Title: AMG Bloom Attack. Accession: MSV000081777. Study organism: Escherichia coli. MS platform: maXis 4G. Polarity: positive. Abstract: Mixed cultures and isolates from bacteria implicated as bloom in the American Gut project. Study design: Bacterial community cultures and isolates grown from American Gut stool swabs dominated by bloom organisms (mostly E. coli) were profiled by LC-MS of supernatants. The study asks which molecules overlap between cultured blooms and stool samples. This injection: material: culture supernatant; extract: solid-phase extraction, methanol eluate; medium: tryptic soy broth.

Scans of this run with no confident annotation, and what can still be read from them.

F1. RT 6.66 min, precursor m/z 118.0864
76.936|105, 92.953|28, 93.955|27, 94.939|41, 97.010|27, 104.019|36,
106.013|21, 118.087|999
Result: Ion formula probably C5H12NO2+. A better scan would help confirm this.

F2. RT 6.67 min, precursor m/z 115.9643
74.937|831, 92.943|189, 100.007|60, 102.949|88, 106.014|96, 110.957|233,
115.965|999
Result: Likely inorganic or metal-containing ion. Confidence 0.80.

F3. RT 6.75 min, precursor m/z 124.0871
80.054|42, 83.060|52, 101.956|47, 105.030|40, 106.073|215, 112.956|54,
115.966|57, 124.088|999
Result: Likely formula C6H9N3 ([M+H]+, ion C6H10N3+).

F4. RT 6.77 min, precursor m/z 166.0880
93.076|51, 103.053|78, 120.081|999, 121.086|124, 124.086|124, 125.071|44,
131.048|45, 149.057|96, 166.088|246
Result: Likely formula C9H11NO2 ([M+H]+, ion C9H12NO2+). A better scan would help confirm this. Confidence 0.82.
Peaks: 103.053 C8H7+ (loss of CH5NO2) | 120.081 C8H10N+ (loss of CH2O2) | 131.048 C9H7O+ (loss of H2O + NH3)

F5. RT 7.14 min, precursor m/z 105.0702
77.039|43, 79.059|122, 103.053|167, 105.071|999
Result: Ion formula C8H9+; adduct and structure open. A better scan would help confirm this.

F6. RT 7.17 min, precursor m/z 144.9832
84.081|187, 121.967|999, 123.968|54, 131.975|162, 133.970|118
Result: Ion formula probably C5H2N2NaS+. A better scan would help confirm this. Much of the strong signal is not assigned to this ion.

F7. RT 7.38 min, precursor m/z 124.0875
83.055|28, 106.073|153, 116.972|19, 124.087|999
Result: Ion formula probably C6H10N3+. A better scan would help confirm this.

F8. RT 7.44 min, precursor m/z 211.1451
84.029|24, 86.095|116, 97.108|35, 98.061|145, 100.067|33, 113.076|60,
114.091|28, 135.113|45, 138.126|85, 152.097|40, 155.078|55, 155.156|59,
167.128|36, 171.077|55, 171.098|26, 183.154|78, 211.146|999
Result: Tentatively Cyclo(proline-leucine), CC(C)CC1NC(=O)C2CCCN2C1=O or a related isomer (C11H18N2O2, [M+H]+).

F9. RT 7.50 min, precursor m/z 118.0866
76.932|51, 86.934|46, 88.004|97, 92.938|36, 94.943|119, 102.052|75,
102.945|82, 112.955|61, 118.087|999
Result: Ion formula probably C5H12NO2+.

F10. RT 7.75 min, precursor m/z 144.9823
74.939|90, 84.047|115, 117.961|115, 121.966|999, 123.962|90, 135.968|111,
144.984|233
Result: Ion formula probably C5H2N2NaS+. A better scan would help confirm this. Much of the strong signal is not assigned to this ion.

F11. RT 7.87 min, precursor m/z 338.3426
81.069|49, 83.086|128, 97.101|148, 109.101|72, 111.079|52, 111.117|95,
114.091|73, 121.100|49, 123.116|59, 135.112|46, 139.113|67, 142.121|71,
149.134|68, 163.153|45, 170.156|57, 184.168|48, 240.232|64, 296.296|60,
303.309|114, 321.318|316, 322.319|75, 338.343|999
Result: Tentatively the lipid FA 22:1 amide (C22H43NO, [M+H]+). Confidence 0.54.
Peaks: 81.069 C6H9+ | 83.086 C6H11+ | 97.101 C7H13+ | 109.101 C8H13+ | 111.117 C8H15+ | 114.091 C6H12NO+ | 121.100 C9H13+ | 123.116 C9H15+ | 139.113 C9H15O+ (loss of C13H29N) | 142.121 C8H16NO+ (loss of C14H28) | 149.134 C11H17+ (loss of C11H27NO) | 184.168 C11H22NO+ (loss of C11H22) | 240.232 C15H30NO+ (loss of C7H14) | 296.296 C19H38NO+ (loss of C3H6) | 321.318 C22H41O+ (loss of NH3) | 338.343 C22H44NO+ precursor

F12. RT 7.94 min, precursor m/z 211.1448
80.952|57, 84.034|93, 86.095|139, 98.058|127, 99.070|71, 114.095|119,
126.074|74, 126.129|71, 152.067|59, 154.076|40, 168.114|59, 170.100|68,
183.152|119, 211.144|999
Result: Tentatively Cyclo(proline-leucine), CC(C)CC1NC(=O)C2CCCN2C1=O or a related isomer (C11H18N2O2, [M+H]+).

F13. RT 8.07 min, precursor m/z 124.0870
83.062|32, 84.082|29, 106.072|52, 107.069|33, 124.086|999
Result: Ion formula probably C6H10N3+.

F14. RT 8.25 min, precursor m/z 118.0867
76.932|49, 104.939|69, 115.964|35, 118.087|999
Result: Ion formula probably C5H12NO2+. A better scan would help confirm this.

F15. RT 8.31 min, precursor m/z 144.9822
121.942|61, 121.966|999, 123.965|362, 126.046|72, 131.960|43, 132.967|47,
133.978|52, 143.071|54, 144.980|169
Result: Likely inorganic or metal-containing ion. Confidence 0.80.

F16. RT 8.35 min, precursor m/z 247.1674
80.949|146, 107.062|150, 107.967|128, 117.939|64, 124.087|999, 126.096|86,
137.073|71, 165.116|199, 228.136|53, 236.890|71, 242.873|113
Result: Ion formula C12H19N6+; adduct and structure open. A better scan would help confirm this. Confidence 0.93.
Peaks: 124.087 C6H10N3+ (loss of C6H9N3)

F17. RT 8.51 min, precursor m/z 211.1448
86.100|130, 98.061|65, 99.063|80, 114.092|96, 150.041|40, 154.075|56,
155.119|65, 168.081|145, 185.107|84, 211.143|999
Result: Ion formula C11H19N2O2+; adduct and structure open. A better scan would help confirm this.

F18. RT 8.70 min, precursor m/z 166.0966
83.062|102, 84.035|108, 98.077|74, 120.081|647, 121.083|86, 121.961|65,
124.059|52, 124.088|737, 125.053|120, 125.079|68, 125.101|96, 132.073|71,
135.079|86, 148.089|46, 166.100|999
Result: Tentative formulas, best first: C8H12N3O+, score 0.69. If right, neutral C8H11N3O, [M+H]+. If C8H12N3O+: peaks explained: 148.089 C8H10N3+, 124.088 C6H10N3+, 83.062 C4H7N2+.

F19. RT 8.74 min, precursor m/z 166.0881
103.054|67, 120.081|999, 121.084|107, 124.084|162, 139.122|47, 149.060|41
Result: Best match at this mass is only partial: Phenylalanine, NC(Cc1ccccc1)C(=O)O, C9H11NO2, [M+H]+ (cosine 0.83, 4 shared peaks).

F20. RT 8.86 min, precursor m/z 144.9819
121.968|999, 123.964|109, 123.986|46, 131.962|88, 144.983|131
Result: Likely inorganic or metal-containing ion. Confidence 0.80.

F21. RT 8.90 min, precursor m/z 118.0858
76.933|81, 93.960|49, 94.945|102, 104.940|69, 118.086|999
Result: Ion formula C5H12NO2+; adduct and structure open. A better scan would help confirm this.

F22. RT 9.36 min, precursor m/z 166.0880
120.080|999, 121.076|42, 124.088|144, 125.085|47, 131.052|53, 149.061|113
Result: Tentatively Phenylalanine, NC(Cc1ccccc1)C(=O)O (C9H11NO2, [M+H]+). A better scan would help confirm this. Confidence 0.63.
Peaks: 120.080 C8H10N+ (loss of CH2O2) | 149.061 C9H9O2+ (loss of NH3)
Structure candidates for C9H11NO2 [M+H]+, most likely first: 0.63 Phenylalanine, NC(Cc1ccccc1)C(=O)O | 0.37 something else
